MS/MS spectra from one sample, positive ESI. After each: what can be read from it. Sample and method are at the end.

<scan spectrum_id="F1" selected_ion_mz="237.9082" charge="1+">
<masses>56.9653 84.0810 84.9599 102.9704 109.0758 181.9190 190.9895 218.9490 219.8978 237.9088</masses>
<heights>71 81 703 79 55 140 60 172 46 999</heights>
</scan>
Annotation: Reads as inorganic or metal-containing ion. Estimated probability 0.80. It comes off at 12 s.

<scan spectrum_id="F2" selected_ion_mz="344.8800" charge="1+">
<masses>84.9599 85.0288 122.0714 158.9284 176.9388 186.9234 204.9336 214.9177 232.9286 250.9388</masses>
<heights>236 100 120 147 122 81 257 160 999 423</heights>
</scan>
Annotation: Reads as inorganic or metal-containing ion. Estimated probability 0.80. It comes off at 13 s.

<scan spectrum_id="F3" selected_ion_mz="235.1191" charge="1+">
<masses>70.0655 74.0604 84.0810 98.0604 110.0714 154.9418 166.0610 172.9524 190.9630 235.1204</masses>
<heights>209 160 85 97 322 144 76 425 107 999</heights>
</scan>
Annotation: The ion is C11H15N4O2+. Likely class: Carboxylic acids and derivatives. Estimated probability 0.99. It comes off at 19 s.
Peak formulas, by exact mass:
m/z 70.0655 C4H8N+
m/z 74.0604 C3H8NO+
m/z 84.0810 C5H10N+
m/z 98.0604 C5H8NO+
m/z 110.0714 C5H8N3+
m/z 166.0610 C7H8N3O2+
m/z 235.1204 C11H15N4O2+ precursor

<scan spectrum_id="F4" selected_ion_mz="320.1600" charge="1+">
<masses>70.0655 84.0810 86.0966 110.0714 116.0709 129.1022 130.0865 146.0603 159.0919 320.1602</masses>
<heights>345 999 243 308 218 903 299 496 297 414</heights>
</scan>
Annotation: C16H22N3O4+; most likely C16H21N3O4 as [M+H]+. No structure assigned. Estimated probability 0.89. It comes off at 24 s.
Peak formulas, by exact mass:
m/z 70.0655 C4H8N+
m/z 84.0810 C5H10N+
m/z 86.0966 C5H12N+
m/z 110.0714 C5H8N3+
m/z 116.0709 C5H10NO2+
m/z 129.1022 C6H13N2O+
m/z 130.0865 C6H12NO2+
m/z 146.0603 C9H8NO+
m/z 159.0919 C10H11N2+
m/z 320.1602 C16H22N3O4+ precursor
Possible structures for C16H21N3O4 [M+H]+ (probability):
NCCCCC(NC(=O)Cc1c[nH]c2ccc(O)cc12)C(=O)O (in silico) (0.12)
NCCCC(NC(Cc1c[nH]c2ccccc12)C(=O)O)C(=O)O (0.04)
none of these (0.84)

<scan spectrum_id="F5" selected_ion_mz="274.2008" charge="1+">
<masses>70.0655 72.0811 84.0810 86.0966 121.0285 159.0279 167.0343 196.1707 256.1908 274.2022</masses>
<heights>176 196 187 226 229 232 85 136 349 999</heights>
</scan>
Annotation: C14H28NO4+; most likely C14H27NO4 as [M+H]+. No structure assigned. This scan alone may not settle the call. Estimated probability 0.74. It comes off at 26 s.
Peak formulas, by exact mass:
m/z 70.0655 C4H8N+
m/z 72.0811 C4H10N+
m/z 84.0810 C5H10N+
m/z 86.0966 C5H12N+
m/z 121.0285 C7H5O2+
m/z 196.1707 C12H22NO+
m/z 256.1908 C14H26NO3+
m/z 274.2022 C14H28NO4+ precursor

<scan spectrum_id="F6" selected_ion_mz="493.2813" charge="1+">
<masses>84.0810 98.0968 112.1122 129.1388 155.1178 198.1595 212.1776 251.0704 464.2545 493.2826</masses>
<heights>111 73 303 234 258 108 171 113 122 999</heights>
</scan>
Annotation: [M+H]+ of C28H36N4O4; a weak lead is O=C1C2c3cc(ccc3OC2c2ccc(O)cc2)C2CC(O)=NCCCN1CCCCNCCCN2 or something close to it. Likely class: 2-arylbenzofuran flavonoids. Estimated probability 0.52. It comes off at 29 s.
Peak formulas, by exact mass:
m/z 84.0810 C5H10N+
m/z 98.0968 C6H12N+
m/z 112.1122 C7H14N+
m/z 129.1388 C7H17N2+
m/z 155.1178 C8H15N2O+
m/z 198.1595 C10H20N3O+
m/z 251.0704 C16H11O3+
m/z 464.2545 C27H34N3O4+
m/z 493.2826 C28H37N4O4+ precursor
Possible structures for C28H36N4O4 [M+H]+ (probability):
O=C1C2c3cc(ccc3OC2c2ccc(O)cc2)C2CC(O)=NCCCN1CCCCNCCCN2 (0.36)
O=C1CC2NCCCNCCCCN(CCCN1)C(=O)C1c3c(cccc32)OC1c1ccc(O)cc1 (0.12)
O=C1CC2NCCCNCCCCN(CCCN1)C(=O)C=Cc1ccc(O)c(c1)Oc1ccc2cc1 (0.09)
O=C1CC2NCCCCNCCCN(CCCN1)C(=O)C1c3cc2ccc3OC1c1ccc(O)cc1 (0.06)
none of these (0.37)

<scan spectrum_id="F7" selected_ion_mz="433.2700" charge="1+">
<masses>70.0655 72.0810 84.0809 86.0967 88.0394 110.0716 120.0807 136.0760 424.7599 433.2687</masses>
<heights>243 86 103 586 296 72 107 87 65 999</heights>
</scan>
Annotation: Formula candidates: C24H37N2O5+ (75% of fragment height). If C24H37N2O5+: main product ions: 136.0760 C8H10NO+, 120.0807 C8H10N+, 88.0394 C3H6NO2+, 86.0967 C5H12N+, 84.0809 C5H10N+, 72.0810 C4H10N+, 70.0655 C4H8N+. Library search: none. It comes off at 185 s.

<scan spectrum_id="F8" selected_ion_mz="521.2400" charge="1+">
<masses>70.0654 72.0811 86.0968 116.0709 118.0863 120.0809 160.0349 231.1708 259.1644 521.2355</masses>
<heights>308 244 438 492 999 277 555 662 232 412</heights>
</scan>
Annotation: Low-mass fragments fit 120.0809 C8H10N+, 118.0863 C5H12NO2+, 116.0709 C5H10NO2+, 86.0968 C5H12N+, 72.0811 C4H10N+, 70.0654 C4H8N+. Often a marker: 120.0809 (phenylalanine immonium), 86.0968 (leucine or isoleucine immonium), 70.0654 (proline immonium); isomers are possible. Formula candidates: C28H33N4O6+ (84% of fragment height). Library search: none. It comes off at 189 s.

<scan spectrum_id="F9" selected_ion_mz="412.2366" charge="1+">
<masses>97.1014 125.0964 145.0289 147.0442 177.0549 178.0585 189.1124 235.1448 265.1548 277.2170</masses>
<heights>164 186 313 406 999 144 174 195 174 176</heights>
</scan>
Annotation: Low-mass fragments fit 125.0964 C8H13O+, 97.1014 C7H13+. No confident formula. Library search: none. It comes off at 226 s.

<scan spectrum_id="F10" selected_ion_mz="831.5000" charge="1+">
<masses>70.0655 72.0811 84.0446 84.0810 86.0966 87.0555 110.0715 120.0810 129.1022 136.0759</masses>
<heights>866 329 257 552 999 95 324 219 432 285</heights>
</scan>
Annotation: Low-mass fragments fit 136.0759 C8H10NO+, 120.0810 C8H10N+, 110.0715 C5H8N3+, 87.0555 C3H7N2O+, 86.0966 C5H12N+, 84.0810 C5H10N+, 84.0446 C4H6NO+, 72.0811 C4H10N+, 70.0655 C4H8N+. Often a marker: 136.0759 (tyrosine immonium), 120.0810 (phenylalanine immonium), 110.0715 (histidine immonium); isomers are possible. No confident formula. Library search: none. It comes off at 279 s.

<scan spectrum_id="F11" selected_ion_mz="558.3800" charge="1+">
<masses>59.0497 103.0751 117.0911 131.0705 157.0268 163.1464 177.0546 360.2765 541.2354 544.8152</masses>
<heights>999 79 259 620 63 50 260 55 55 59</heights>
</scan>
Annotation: Formula candidates: C33H52NO6+ (79% of fragment height). If C33H52NO6+: fragments: 360.2765 C19H38NO5+, 177.0546 C10H9O3+, 131.0705 C6H11O3+, 117.0911 C6H13O2+, 103.0751 C5H11O2+, 59.0497 C3H7O+. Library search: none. It comes off at 282 s.

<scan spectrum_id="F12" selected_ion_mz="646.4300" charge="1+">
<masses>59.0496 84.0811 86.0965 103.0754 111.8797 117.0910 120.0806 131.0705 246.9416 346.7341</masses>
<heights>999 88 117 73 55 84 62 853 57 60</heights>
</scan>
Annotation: Formula candidates: C37H60NO8+ (78% of fragment height). If C37H60NO8+: peaks explained: 131.0705 C6H11O3+, 120.0806 C8H10N+, 117.0910 C6H13O2+, 103.0754 C5H11O2+, 86.0965 C5H12N+, 84.0811 C5H10N+, 59.0496 C3H7O+. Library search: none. It comes off at 284 s.

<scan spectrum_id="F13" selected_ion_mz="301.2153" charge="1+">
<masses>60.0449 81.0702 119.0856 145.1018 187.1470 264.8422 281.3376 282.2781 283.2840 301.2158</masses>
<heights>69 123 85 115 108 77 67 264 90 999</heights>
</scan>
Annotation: The ion is C20H29O2+. This scan alone may not settle the call. It comes off at 344 s.

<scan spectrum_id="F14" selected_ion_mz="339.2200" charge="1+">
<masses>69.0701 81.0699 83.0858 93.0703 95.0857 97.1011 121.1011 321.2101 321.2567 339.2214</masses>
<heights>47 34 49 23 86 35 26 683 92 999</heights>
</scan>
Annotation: Losses from the precursor: H2O to 321.2101. Low-mass fragments fit 97.1011 C7H13+, 95.0857 C7H11+, 83.0858 C6H11+, 69.0701 C5H9+. Formula candidates: C19H32ClN2O+ (79% of fragment height). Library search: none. It comes off at 410 s.

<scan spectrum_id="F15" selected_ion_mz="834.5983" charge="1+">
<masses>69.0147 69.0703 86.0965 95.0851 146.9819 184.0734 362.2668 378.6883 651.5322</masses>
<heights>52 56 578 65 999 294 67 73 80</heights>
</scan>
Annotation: Best ion formula, uncertain: C46H86NNaO8P+. Likely class: Glycerophospholipids. Estimated probability 0.63. It comes off at 464 s.
Peak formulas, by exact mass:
m/z 69.0703 C5H9+
m/z 86.0965 C5H12N+
m/z 95.0851 C7H11+
m/z 146.9819 C2H5NaO4P+
m/z 362.2668 C20H37NNaO3+

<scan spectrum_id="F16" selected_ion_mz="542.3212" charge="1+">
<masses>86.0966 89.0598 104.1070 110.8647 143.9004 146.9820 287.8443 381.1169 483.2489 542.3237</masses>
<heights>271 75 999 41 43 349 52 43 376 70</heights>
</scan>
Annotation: C26H50NNaO7P+; most likely C26H50NO7P as [M+Na]+. No structure assigned. Estimated probability 0.94. It comes off at 465 s.
Peak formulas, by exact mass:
m/z 86.0966 C5H12N+
m/z 104.1070 C5H14NO+
m/z 146.9820 C2H5NaO4P+
m/z 483.2489 C23H41NaO7P+
m/z 542.3237 C26H50NNaO7P+ precursor

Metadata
Species: Mus musculus
Instrument: Q Exactive
Method: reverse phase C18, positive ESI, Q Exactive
Extract: methanol-water (1:1)
Title: ABX 3D Mouse Plates 1-16
Tags: 3DMouse
